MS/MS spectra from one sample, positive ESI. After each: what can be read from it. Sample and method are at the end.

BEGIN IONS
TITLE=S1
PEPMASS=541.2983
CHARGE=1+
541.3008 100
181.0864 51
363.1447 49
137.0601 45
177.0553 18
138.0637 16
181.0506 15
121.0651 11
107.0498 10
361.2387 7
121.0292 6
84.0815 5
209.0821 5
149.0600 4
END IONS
By mass alone: 121.0651 C8H9O+, 107.0498 C7H7O+, 84.0815 C5H10N+. No confident formula. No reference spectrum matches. Eluted at 11.6 min.

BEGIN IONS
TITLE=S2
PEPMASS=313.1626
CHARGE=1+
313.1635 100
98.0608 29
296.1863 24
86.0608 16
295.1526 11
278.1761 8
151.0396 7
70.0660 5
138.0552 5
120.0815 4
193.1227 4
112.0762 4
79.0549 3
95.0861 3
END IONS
Losses from the precursor: H2O to 295.1526. By mass alone: 138.0552 C7H8NO2+, 120.0815 C8H10N+, 112.0762 C6H10NO+, 98.0608 C5H8NO+, 95.0861 C7H11+, 86.0608 C4H8NO+, 79.0549 C6H7+. Often a marker: 120.0815 (phenylalanine immonium); isomers are possible. No confident formula. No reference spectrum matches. Eluted at 11.6 min.

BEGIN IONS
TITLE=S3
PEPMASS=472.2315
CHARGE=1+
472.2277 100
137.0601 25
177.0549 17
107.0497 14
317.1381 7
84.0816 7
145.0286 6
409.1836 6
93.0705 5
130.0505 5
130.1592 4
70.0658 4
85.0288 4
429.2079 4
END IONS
By mass alone: 130.0505 C5H8NO3+, 107.0497 C7H7O+, 93.0705 C7H9+, 85.0288 C4H5O2+, 84.0816 C5H10N+, 70.0658 C4H8N+. Often a marker: 84.0816 (lysine or pipecolate immonium), 70.0658 (proline immonium); isomers are possible. No confident formula. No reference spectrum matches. Eluted at 11.6 min.

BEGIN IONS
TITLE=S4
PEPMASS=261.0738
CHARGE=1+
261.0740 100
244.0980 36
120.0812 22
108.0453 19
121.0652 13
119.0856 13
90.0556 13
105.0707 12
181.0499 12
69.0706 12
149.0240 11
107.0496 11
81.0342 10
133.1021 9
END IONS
By mass alone: 133.1021 C10H13+, 121.0652 C8H9O+, 108.0453 C6H6NO+, 107.0496 C7H7O+, 105.0707 C8H9+, 90.0556 C3H8NO2+, 81.0342 C5H5O+, 69.0706 C5H9+. No confident formula. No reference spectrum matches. Eluted at 11.6 min.

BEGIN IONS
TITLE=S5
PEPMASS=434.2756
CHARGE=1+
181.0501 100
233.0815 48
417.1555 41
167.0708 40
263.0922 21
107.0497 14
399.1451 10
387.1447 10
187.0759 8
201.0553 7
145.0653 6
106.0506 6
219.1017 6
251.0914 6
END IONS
Best ion formula, uncertain: C21H40NO8+. Eluted at 11.6 min.
Fragment ions: m/z 106.0506 C3H8NO3+; m/z 107.0497 C7H7O+; m/z 145.0653 C10H9O+; m/z 167.0708 C9H11O3+; m/z 181.0501 C9H9O4+; m/z 187.0759 C12H11O2+; m/z 201.0553 C12H9O3+; m/z 219.1017 C13H15O3+; m/z 233.0815 C13H13O4+

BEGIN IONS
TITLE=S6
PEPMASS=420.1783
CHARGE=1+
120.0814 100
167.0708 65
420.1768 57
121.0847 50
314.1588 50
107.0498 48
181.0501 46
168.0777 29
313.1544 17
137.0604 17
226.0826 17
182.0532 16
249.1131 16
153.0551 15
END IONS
By mass alone: 168.0777 C7H10N3O2+, 153.0551 C8H9O3+, 137.0604 C8H9O2+, 120.0814 C8H10N+, 107.0498 C7H7O+. Often a marker: 120.0814 (phenylalanine immonium); isomers are possible. No confident formula. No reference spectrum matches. Eluted at 11.6 min.

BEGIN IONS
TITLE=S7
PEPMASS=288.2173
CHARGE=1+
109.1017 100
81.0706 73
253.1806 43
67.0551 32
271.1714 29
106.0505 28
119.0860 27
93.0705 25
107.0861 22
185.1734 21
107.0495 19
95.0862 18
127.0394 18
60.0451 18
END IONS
Best ion formula, uncertain: C15H30NO4+. Eluted at 11.6 min.
Fragment ions: m/z 67.0551 C5H7+; m/z 81.0706 C6H9+; m/z 93.0705 C7H9+; m/z 95.0862 C7H11+; m/z 107.0495 C7H7O+; m/z 107.0861 C8H11+; m/z 109.1017 C8H13+; m/z 119.0860 C9H11+; m/z 127.0394 C6H7O3+; m/z 253.1806 C15H25O3+ (H2O + NH3 lost)

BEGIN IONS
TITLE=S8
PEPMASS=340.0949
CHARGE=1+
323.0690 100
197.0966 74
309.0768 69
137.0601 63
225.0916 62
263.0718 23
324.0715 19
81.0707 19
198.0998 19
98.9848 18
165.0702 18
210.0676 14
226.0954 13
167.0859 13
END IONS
Best ion formula, uncertain: C15H19NO6P+. This ion alone may not settle the call. Eluted at 11.6 min.
Fragment ions: m/z 81.0707 C6H9+; m/z 98.9848 H4O4P+; m/z 137.0601 C8H9O2+; m/z 165.0702 C13H9+; m/z 167.0859 C13H11+; m/z 197.0966 C14H13O+; m/z 263.0718 C13H14NO3P+•; m/z 309.0768 C14H16NO5P+•; m/z 323.0690 C15H16O6P+ (NH3 lost)

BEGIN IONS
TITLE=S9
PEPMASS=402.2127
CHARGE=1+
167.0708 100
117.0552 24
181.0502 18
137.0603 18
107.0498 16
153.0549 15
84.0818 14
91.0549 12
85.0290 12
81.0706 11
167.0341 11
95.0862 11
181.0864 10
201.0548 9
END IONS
Ion C19H32NO8+, likely [M+NH4]+ of C19H28O8; structure open. Eluted at 11.6 min.
Fragment ions: m/z 81.0706 C6H9+; m/z 85.0290 C4H5O2+; m/z 91.0549 C7H7+; m/z 95.0862 C7H11+; m/z 107.0498 C7H7O+; m/z 117.0552 C5H9O3+; m/z 137.0603 C8H9O2+; m/z 153.0549 C8H9O3+; m/z 167.0341 C8H7O4+; m/z 167.0708 C9H11O3+; m/z 181.0502 C9H9O4+; m/z 181.0864 C10H13O3+; m/z 201.0548 C12H9O3+

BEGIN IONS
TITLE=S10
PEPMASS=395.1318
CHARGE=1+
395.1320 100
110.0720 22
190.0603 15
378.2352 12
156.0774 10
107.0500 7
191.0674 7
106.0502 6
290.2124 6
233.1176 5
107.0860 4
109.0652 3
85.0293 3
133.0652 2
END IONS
Best ion formula, uncertain: C17H24NaO9+. This ion alone may not settle the call. Eluted at 11.6 min.

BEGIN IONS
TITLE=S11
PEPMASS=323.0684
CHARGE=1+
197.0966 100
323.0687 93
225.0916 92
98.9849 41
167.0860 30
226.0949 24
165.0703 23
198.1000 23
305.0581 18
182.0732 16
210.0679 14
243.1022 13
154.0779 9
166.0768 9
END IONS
Best ion formula, uncertain: C15H16O6P+. Eluted at 11.6 min.
Fragment ions: m/z 98.9849 H4O4P+; m/z 165.0703 C13H9+; m/z 167.0860 C13H11+; m/z 182.0732 C13H10O+•; m/z 197.0966 C14H13O+; m/z 210.0679 C14H10O2+•; m/z 225.0916 C15H13O2+ (H3PO4 lost); m/z 243.1022 C15H15O3+ (HPO3 lost); m/z 305.0581 C15H14O5P+ (H2O lost); m/z 323.0687 C15H16O6P+ precursor

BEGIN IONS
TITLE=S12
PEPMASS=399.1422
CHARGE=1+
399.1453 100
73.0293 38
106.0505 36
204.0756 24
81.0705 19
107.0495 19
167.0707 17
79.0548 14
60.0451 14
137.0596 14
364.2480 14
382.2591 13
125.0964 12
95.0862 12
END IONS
By mass alone: 125.0964 C8H13O+, 107.0495 C7H7O+, 106.0505 C3H8NO3+, 95.0862 C7H11+, 81.0705 C6H9+, 79.0548 C6H7+, 73.0293 C3H5O2+, 60.0451 C2H6NO+. No confident formula. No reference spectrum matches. Eluted at 11.6 min.

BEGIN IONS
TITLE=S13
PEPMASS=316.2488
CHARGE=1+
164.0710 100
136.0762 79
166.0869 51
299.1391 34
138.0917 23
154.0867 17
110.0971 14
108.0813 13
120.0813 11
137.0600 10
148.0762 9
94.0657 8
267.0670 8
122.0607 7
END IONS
Best ion formula, uncertain: C17H34NO4+. The call may need more than this one scan. Eluted at 11.6 min.
Fragment ions: m/z 137.0600 C8H9O2+; m/z 154.0867 C8H12NO2+; m/z 166.0869 C9H12NO2+

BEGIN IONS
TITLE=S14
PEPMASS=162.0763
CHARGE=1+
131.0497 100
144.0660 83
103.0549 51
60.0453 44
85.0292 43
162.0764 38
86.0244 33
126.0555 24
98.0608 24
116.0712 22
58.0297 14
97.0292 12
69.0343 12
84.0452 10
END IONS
The ion is C6H12NO4+. Eluted at 11.6 min.
Fragment ions: m/z 58.0297 C2H4NO+; m/z 60.0453 C2H6NO+; m/z 69.0343 C4H5O+ (C2H7NO3 lost); m/z 84.0452 C4H6NO+ (C2H6O3 lost); m/z 85.0292 C4H5O2+ (C2H7NO2 lost); m/z 86.0244 C3H4NO2+ (C3H8O2 lost); m/z 97.0292 C5H5O2+ (CH7NO2 lost); m/z 98.0608 C5H8NO+ (CH2O2 + H2O lost); m/z 116.0712 C5H10NO2+ (CH2O2 lost); m/z 126.0555 C6H8NO2+ (2 H2O lost); m/z 144.0660 C6H10NO3+ (H2O lost); m/z 162.0764 C6H12NO4+ precursor
Structure candidates, most likely first: 2-amino-3,4,5,6-tetrahydroxyhexanal, NC(C=O)C(O)C(O)C(O)CO as [M+H-H2O]+, p=11%; Glucosamine, NC1C(O)OC(CO)C(O)C1O as [M+H-H2O]+, p=5%; 3-amino-2,3-dideoxy-scyllo-inosose, NC1CC(=O)C(O)C(O)C1O as [M+H]+, p=3%; not listed, p=81%

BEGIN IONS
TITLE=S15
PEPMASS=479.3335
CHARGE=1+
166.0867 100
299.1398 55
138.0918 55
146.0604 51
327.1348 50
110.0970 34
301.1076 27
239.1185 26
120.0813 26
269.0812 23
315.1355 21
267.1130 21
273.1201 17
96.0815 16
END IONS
By mass alone: 146.0604 C9H8NO+, 138.0918 C8H12NO+, 120.0813 C8H10N+, 110.0970 C7H12N+, 96.0815 C6H10N+. Often a marker: 120.0813 (phenylalanine immonium); isomers are possible. No confident formula. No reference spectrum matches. Eluted at 11.6 min.

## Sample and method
Source: Cyrtopodium glutiniferum
MS platform: Q Exactive Plus
Preparation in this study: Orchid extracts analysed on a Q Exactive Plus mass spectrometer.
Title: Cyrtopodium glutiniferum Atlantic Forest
